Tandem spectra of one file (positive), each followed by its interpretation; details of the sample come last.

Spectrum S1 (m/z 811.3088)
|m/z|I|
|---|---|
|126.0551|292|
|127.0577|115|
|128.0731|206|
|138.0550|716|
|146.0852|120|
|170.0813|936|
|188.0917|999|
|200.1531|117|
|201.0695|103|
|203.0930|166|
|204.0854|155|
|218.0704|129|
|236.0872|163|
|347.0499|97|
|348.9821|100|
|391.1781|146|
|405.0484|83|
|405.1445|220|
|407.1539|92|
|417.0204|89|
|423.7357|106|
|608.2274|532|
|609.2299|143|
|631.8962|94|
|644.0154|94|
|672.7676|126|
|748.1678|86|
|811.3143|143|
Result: Losses from the precursor: C8H13NO5 to 608.2274. Fragments with one fitting formula: 170.0813 C8H12NO3+, 138.0550 C7H8NO2+, 126.0551 C6H8NO2+. No confident formula. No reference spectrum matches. tR 2.1 min.

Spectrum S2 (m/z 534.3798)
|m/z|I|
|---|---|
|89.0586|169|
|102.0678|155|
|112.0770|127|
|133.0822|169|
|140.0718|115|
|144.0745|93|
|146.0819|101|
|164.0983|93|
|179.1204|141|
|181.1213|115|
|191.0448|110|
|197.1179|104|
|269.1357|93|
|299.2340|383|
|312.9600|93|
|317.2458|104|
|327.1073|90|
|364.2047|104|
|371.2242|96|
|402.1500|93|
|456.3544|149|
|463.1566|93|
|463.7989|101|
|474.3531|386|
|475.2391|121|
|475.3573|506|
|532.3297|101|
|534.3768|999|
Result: Tentative composition C31H52NO6+. A better scan would help confirm this. tR 4.2 min.

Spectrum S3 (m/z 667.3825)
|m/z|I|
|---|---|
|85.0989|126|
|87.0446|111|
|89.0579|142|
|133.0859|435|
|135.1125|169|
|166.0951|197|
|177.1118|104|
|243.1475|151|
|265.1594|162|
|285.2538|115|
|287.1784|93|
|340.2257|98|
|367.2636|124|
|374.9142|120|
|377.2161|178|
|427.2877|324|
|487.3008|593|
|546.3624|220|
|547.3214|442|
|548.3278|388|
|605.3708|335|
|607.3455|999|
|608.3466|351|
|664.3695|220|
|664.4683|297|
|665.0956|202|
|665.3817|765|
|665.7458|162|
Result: Fragments with one fitting formula: 135.1125 C5H15N2O2+, 133.0859 C6H13O3+, 87.0446 C4H7O2+. Possible markers: 133.0859 (polyethylene glycol unit). No confident formula. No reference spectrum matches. tR 6.8 min.

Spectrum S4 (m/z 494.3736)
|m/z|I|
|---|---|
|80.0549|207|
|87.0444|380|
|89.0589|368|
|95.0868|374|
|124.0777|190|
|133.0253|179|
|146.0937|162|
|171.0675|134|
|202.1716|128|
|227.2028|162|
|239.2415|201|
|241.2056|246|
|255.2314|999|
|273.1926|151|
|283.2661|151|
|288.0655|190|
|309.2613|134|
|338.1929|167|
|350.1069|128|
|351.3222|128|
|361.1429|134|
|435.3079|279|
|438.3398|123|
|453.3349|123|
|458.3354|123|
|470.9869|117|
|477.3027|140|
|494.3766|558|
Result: Fragments with one fitting formula: 89.0589 C4H9O2+, 87.0444 C4H7O2+. Possible markers: 89.0589 (polyethylene glycol unit). No confident formula. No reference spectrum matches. tR 7.4 min.

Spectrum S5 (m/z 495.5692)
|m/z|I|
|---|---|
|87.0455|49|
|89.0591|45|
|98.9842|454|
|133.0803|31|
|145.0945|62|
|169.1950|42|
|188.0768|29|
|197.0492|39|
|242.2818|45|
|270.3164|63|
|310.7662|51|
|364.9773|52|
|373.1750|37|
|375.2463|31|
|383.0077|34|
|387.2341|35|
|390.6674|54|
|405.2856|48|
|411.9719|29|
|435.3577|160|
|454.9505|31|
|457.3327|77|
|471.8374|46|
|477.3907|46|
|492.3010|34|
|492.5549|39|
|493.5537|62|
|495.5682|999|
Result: Fragments with one fitting formula: 169.1950 C12H25+, 89.0591 C4H9O2+. No confident formula. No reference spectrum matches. tR 9.8 min.

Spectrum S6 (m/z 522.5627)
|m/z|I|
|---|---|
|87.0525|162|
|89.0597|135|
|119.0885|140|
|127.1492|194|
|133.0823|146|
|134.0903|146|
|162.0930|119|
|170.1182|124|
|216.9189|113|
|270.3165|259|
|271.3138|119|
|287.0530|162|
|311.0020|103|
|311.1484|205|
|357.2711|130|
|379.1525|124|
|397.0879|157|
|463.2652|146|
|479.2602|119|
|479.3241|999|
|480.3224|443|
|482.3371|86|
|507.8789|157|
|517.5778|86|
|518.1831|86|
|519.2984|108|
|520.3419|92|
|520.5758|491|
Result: Fragments with one fitting formula: 170.1182 C9H16NO2+, 89.0597 C4H9O2+. No confident formula. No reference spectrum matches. tR 10.2 min.

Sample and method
Sample origin: Homo sapiens
Acquired on: maXis
Study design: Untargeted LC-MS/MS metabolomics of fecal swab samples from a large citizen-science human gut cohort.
Material: feces
Extract: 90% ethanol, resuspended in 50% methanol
Title: AmericanGut3K dataset
Keywords: Fecal
